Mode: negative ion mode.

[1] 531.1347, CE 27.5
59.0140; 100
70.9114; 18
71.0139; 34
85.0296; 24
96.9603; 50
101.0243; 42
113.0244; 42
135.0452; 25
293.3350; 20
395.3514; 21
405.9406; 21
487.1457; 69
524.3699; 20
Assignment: Precursor loses CO2 to 487.1457. Fragments with one fitting formula: 113.0244 C5H5O3-, 101.0243 C4H5O3-, 59.0140 C2H3O2-. Commonly read as 113.0244 (hexuronic acid or hexose fragment), though other structures fit.

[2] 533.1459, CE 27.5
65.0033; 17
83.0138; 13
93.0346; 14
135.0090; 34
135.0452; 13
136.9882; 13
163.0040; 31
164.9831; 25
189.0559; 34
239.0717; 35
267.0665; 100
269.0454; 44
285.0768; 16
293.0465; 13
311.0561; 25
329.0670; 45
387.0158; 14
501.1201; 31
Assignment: Precursor loses CH4O to 501.1201. Assigned ions: 329.0670 C17H13O7-, 267.0665 C16H11O4-. Tentative composition C29H25O10-. Estimated probability 0.83.

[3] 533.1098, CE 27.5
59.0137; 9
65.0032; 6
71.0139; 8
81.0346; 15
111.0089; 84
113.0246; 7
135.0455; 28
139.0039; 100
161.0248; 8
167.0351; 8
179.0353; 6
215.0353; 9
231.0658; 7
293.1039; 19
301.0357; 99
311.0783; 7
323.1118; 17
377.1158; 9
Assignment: Main product ions: 301.0357 C15H9O7-, 135.0455 C8H7O2-, 111.0089 C5H3O3-, 81.0346 C5H5O-. Tentative composition C28H21O11-. Estimated probability 0.60.

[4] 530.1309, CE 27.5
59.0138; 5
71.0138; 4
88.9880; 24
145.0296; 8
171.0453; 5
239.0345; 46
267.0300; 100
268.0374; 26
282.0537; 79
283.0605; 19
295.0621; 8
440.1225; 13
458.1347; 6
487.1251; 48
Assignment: Precursor loses HNCO to 487.1251. Main product ions: 487.1251 C24H23O11-, 295.0621 C17H11O5-, 171.0453 C11H7O2-, 145.0296 C9H5O2-, 88.9880 C2HO4-, 59.0138 C2H3O2-. Tentative composition C25H24NO12-. Estimated probability 0.73.

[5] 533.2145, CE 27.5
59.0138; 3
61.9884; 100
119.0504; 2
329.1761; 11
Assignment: Tentative formulas, best first: C26H33N2O10- (score 0.80, explains 100%); C27H37N2O5S2- (score 0.09, explains 100%).

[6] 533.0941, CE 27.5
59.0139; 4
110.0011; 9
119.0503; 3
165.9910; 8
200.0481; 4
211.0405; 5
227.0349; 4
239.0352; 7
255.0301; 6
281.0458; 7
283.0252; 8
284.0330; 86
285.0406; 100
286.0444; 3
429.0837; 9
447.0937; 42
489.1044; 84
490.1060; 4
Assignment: Precursor loses CO2 to 489.1044, C3H2O3 to 447.0937. Peaks explained: 489.1044 C23H21O12-, 447.0937 C21H19O11-, 429.0837 C21H17O10-, 285.0406 C15H9O6-, 281.0458 C16H9O5-, 211.0405 C13H7O3-. Tentatively UNII-Y21Y84KXUM, O=C(O)CC(=O)OCC1OC(Oc2c(-c3ccc(O)cc3)oc3cc(O)cc(O)c3c2=O)C(O)C(O)C1O or a related isomer (C24H22O14, [M-H]-). Likely class: Flavonoids. Estimated probability 0.51.
Structure candidates for C24H22O14 [M-H]-, most likely first: 0.35 UNII-Y21Y84KXUM, O=C(O)CC(=O)OCC1OC(Oc2c(-c3ccc(O)cc3)oc3cc(O)cc(O)c3c2=O)C(O)C(O)C1O; 0.08 O=C(O)CC(=O)OC1C(CO)OC(Oc2c(-c3ccc(O)cc3)oc3cc(O)cc(O)c3c2=O)C(O)C1O; 0.07 O=C(O)CC(=O)OC1C(O)C(CO)OC(Oc2c(-c3ccc(O)cc3)oc3cc(O)cc(O)c3c2=O)C1O; 0.50 not listed

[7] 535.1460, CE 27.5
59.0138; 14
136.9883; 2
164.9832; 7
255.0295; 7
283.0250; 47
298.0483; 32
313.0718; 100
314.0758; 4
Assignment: Fragments: 313.0718 C17H13O6-, 59.0138 C2H3O2-. Ion C25H27O13-, likely [M+CH3COO]- of C23H24O11; structure open. Likely class: Flavonoids. Estimated probability 0.71.

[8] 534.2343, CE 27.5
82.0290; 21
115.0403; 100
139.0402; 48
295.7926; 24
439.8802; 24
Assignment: Fragments with one fitting formula: 139.0402 C7H7O3-, 115.0403 C5H7O3-.

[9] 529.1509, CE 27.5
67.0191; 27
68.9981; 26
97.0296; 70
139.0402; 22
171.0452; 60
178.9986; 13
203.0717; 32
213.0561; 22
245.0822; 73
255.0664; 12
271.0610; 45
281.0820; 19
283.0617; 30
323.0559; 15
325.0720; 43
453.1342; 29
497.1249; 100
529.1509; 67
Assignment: Precursor loses CH4O to 497.1249. Tentative composition C30H25O9-. Estimated probability 0.63.

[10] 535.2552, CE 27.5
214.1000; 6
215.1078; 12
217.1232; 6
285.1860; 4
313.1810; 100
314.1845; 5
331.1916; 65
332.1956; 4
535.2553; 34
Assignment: Fragment formulas: 331.1916 C20H27O4-, 313.1810 C20H25O3-, 285.1860 C19H25O2-, 217.1232 C14H17O2-, 215.1078 C14H15O2-. Tentative composition C28H39O10-. Estimated probability 0.84.

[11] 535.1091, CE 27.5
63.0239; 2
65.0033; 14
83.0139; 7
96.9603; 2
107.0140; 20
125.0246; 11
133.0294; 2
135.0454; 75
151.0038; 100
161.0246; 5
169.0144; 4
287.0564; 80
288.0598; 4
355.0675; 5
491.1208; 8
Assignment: Assigned ions: 287.0564 C15H11O6-, 135.0454 C8H7O2-, 125.0246 C6H5O3-, 65.0033 C4HO-. Tentatively O=C(O)CC(=O)OCC1OC(Oc2cc(O)c3c(c2)OC(c2ccc(O)c(O)c2)CC3=O)C(O)C(O)C1O or a related isomer (C24H24O14, [M-H]-). Estimated probability 0.53.
Structure candidates for C24H24O14 [M-H]-, most likely first: 0.32 O=C(O)CC(=O)OCC1OC(Oc2cc(O)c3c(c2)OC(c2ccc(O)c(O)c2)CC3=O)C(O)C(O)C1O; 0.06 O=C(O)CC(=O)OCC1OC(Oc2cc(C3CC(=O)c4c(O)cc(O)cc4O3)ccc2O)C(O)C(O)C1O (in silico); 0.62 not listed

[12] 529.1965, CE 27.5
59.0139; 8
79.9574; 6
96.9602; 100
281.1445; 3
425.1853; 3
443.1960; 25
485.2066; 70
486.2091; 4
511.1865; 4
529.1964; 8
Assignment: Precursor loses CO2 to 485.2066, C3H2O3 to 443.1960. Tentative formulas, best first: C21H37O13S- (score 0.55, explains 86%); C22H33N4O9S- (score 0.09, explains 93%). If C21H37O13S-: assigned ions: 485.2066 C20H37O11S-, 443.1960 C18H35O10S-, 96.9602 HO4S-, 59.0139 C2H3O2-.

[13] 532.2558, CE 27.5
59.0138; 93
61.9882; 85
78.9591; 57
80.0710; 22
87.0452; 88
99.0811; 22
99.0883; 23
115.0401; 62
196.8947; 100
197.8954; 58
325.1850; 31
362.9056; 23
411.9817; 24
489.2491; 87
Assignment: Peaks explained: 489.2491 C27H37O8-, 115.0401 C5H7O3-, 99.0811 C6H11O-, 87.0452 C4H7O2-, 59.0138 C2H3O2-. Tentative composition C28H38NO9-. Estimated probability 0.64.

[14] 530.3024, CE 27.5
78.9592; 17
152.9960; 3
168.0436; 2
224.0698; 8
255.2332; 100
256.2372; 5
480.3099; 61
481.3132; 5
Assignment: Likely the lipid LPC 16:0 (C24H50NO7P, [M+Cl]-). Estimated probability 0.85.

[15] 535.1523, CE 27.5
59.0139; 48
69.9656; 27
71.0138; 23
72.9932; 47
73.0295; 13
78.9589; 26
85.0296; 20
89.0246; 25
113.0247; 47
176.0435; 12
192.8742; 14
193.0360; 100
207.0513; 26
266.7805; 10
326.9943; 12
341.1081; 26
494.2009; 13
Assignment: Tentative composition C18H31O18-. Estimated probability 0.73.

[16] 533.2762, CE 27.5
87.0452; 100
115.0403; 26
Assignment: Assigned ions: 115.0403 C5H7O3-, 87.0452 C4H7O2-. The ion is C29H41O9-. Likely class: Prenol lipids. Estimated probability 0.95.
Structure candidates for C28H40O7 [M+HCOO]-, most likely first: 0.30 Hydrocortisone buteprate, CCCC(=O)OC1(C(=O)COC(=O)CC)CCC2C3CCC4=CC(=O)CCC4(C)C3C(O)CC21C; 0.70 not listed

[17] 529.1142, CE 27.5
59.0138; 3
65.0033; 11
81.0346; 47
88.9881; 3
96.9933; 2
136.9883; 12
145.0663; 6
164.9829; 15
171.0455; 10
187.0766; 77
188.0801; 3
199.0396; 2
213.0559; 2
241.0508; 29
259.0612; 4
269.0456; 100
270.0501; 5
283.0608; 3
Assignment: Assigned ions: 269.0456 C15H9O5-, 241.0508 C14H9O4-, 187.0766 C12H11O2-, 171.0455 C11H7O2-, 81.0346 C5H5O-, 65.0033 C4HO-. Tentative composition C29H21O10-. Estimated probability 0.64.

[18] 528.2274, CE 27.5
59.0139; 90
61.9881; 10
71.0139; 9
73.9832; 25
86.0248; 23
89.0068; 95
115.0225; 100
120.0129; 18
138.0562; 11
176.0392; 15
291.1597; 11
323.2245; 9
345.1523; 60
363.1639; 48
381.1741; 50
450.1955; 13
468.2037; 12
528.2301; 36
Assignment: Tentative formulas, best first: C25H38NO9S- (score 0.87, explains 93%). If C25H38NO9S-: assigned ions: 115.0225 C5H7OS-, 89.0068 C3H5OS-.

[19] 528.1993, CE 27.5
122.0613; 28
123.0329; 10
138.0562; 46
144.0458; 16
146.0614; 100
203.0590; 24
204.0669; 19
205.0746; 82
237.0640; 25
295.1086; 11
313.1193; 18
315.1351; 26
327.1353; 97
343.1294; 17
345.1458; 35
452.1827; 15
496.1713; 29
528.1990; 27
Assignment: Fragments with one fitting formula: 138.0562 C7H8NO2-, 122.0613 C7H8NO-. Tentative formulas, best first: C26H30N3O9- (score 0.65, explains 95%). If right, neutral C26H31N3O9, [M-H]-.

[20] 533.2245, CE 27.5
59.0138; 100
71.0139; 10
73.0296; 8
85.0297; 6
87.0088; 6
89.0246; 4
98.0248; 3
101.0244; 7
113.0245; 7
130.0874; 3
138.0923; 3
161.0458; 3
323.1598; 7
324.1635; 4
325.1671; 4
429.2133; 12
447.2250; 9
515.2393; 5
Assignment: Fragments with one fitting formula: 73.0296 C3H5O2-, 71.0139 C3H3O2-, 59.0138 C2H3O2-.

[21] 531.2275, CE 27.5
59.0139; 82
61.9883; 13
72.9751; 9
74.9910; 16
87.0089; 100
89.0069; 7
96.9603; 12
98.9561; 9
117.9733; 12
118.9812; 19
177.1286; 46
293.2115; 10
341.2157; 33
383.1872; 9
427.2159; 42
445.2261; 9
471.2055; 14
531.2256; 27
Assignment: Fragments with one fitting formula: 87.0089 C3H3O3-, 59.0139 C2H3O2-. Tentative formulas, best first: C25H39O10S- (score 0.38, explains 89%).

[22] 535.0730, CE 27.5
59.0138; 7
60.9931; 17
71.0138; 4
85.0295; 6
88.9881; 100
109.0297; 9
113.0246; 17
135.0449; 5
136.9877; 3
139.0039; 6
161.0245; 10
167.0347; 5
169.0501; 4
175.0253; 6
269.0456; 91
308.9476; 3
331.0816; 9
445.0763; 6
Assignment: Main product ions: 269.0456 C15H9O5-, 88.9881 C2HO4-. Tentative composition C23H19O15-. Estimated probability 0.78.

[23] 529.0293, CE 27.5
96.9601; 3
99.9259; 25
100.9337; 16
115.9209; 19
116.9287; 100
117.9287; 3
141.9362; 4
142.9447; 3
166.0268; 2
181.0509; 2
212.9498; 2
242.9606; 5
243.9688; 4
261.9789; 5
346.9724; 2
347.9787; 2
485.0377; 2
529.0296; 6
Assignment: Reads as inorganic or metal-containing ion. Estimated probability 0.65.

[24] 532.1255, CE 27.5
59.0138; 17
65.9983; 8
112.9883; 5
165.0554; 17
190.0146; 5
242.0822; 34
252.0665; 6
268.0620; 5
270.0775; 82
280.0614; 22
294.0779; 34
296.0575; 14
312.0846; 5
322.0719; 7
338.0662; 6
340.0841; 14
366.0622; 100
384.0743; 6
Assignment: Fragments: 366.0622 C19H12NO7-, 294.0779 C17H12NO4-, 280.0614 C16H10NO4-, 270.0775 C15H12NO4-, 242.0822 C14H12NO3-, 165.0554 C9H9O3-. Tentative composition C28H22NO10-. Estimated probability 0.59.

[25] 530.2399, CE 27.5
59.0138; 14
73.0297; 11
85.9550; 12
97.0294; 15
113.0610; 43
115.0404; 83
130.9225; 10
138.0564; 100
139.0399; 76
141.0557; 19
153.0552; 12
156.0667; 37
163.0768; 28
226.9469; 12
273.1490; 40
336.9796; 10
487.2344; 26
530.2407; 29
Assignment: Precursor loses HNCO to 487.2344. Peaks explained: 273.1490 C17H21O3-, 156.0667 C7H10NO3-, 139.0399 C7H7O3-, 138.0564 C7H8NO2-, 115.0404 C5H7O3-, 113.0610 C6H9O2-. Tentative composition C28H36NO9-. Estimated probability 0.81.

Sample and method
Study organism: Scutellaria barbata
Instrument: Q Exactive
Data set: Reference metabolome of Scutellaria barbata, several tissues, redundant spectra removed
